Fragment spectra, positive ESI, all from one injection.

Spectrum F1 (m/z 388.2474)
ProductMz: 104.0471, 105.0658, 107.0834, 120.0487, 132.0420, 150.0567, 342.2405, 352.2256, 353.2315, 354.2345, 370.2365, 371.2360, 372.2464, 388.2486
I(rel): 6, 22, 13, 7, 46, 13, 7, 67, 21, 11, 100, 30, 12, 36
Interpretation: Best ion formula, uncertain: C23H34NO4+. Estimated probability 0.58. It comes off at 18.7 min.
Peaks:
- 388.2486: C23H34NO4+ precursor
- 370.2365: C23H32NO3+ (H2O lost)
- 352.2256: C23H30NO2+ (2 H2O lost)
- 342.2405: C22H32NO2+ (CH2O2 lost)
- 132.0420: C8H6NO+
- 107.0834: C8H11+

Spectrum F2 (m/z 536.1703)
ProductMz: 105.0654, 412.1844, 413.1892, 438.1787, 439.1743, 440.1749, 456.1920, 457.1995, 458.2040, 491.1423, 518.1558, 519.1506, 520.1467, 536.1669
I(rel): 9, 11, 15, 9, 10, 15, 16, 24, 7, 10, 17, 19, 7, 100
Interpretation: Mass differences fit H2O to 518.1558, CH3NO to 491.1423. Formula: undetermined. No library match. It comes off at 18.8 min.

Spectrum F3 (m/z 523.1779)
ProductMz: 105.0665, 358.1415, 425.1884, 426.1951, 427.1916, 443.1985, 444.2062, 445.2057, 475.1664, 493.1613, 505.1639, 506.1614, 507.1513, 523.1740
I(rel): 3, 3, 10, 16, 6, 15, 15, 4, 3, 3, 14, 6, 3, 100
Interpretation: Mass differences fit H2O to 505.1639, CH2O to 493.1613. Candidate ion formulas, none certain: C32H28ClN2O3+, score 0.13. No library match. It comes off at 19.0 min.

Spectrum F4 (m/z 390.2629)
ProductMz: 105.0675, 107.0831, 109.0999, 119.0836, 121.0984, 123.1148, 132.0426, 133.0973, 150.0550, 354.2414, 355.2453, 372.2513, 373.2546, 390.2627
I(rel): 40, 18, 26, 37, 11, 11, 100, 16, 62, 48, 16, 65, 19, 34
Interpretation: Likely formula C23H35NO4 ([M+H]+, ion C23H36NO4+). Estimated probability 0.71. It comes off at 19.5 min.
Peaks:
- 390.2627: C23H36NO4+ precursor
- 372.2513: C23H34NO3+ (H2O lost)
- 354.2414: C23H32NO2+ (2 H2O lost)
- 150.0550: C8H8NO2+
- 132.0426: C8H6NO+
- 123.1148: C9H15+
- 119.0836: C9H11+
- 109.0999: C8H13+

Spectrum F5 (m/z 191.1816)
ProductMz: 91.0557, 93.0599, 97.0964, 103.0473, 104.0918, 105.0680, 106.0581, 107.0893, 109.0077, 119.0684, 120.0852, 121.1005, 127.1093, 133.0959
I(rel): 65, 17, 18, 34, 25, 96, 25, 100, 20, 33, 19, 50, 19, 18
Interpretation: Best ion formula, uncertain: C14H23+. This scan alone may not settle the call. Some main peaks are unassigned, so the spectrum may be mixed. It comes off at 19.8 min.

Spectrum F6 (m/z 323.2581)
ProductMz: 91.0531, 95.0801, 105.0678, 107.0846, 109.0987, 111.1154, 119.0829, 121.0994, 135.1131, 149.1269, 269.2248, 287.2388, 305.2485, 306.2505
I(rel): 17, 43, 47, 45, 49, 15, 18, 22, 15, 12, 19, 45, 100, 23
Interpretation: Best ion formula, uncertain: C20H35O3+. Estimated probability 0.67. It comes off at 19.8 min.
Peaks:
- 305.2485: C20H33O2+ (H2O lost)
- 287.2388: C20H31O+ (2 H2O lost)
- 269.2248: C20H29+ (3 H2O lost)
- 121.0994: C9H13+
- 111.1154: C8H15+
- 107.0846: C8H11+
- 105.0678: C8H9+
- 91.0531: C7H7+

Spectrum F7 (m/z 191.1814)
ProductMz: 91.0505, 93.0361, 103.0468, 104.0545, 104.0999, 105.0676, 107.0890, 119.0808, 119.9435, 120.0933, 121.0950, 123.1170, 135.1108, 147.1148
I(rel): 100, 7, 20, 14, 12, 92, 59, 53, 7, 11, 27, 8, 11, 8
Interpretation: Best ion formula, uncertain: C14H23+. This scan alone may not settle the call. Some main peaks are unassigned, so the spectrum may be mixed. It comes off at 19.9 min.

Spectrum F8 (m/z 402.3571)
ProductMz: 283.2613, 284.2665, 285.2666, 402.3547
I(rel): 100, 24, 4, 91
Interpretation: [M]+ of C23H48NO4; a weak lead is 2-hexadecanoyloxyethyl-bis(2-hydroxyethyl)-methylazanium, CCCCCCCCCCCCCCCC(=O)OCC[N+](C)(CCO)CCO or something close to it. Estimated probability 0.69. It comes off at 20.4 min.
Ranked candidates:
- 2-hexadecanoyloxyethyl-bis(2-hydroxyethyl)-methylazanium, CCCCCCCCCCCCCCCC(=O)OCC[N+](C)(CCO)CCO as [M]+ 69%
- 2-[2-[2-(methylamino)ethoxy]ethoxy]ethyl hexadecanoate, CCCCCCCCCCCCCCCC(=O)OCCOCCOCCNC as [M+H]+ 5%
- something else 26%
Peaks:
- 402.3547: C23H48NO4+ precursor
- 283.2613: C18H35O2+ (C5H13NO2 lost)

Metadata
Sample origin: Streptomyces
Instrument: micrOTOF-Q II
Preparation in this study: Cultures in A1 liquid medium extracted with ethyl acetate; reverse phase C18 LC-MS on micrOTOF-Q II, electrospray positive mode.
Sample metadata: medium: A1 liquid medium; insecticidal activity class: C; material: bacterial culture extract; method: C18 reverse phase, ESI positive, micrOTOF-Q II; extract: ethyl acetate; setting: deep sea
Dataset: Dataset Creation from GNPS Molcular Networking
